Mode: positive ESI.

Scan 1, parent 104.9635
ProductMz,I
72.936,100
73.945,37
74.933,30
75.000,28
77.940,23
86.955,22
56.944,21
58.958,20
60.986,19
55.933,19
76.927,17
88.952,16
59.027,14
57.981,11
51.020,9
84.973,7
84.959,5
Likely inorganic or metal-containing ion. This scan alone may not settle the call. (p = 0.70). Elutes at 1115 s.

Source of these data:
Organism: Mus musculus
Acquired on: 6545 Q-TOF LC/MS
Study design: Bronchoalveolar lavage fluid from mice with or without induced acute respiratory distress syndrome was analysed by untargeted metabolomics. ARDS mice were treated with engineered extracellular vesicles carrying IL-10 or IL-4, and compared with sham-treated and LPS-only mice and with healthy controls.
Run details: health: ARDS (acute respiratory distress syndrome); latitude and longitude as deposited: 40.00 N, 83.02 W; extract: chloroform-methanol-water (1:3:1); treatment: LPS, no vesicle treatment; material: bronchoalveolar lavage fluid
Data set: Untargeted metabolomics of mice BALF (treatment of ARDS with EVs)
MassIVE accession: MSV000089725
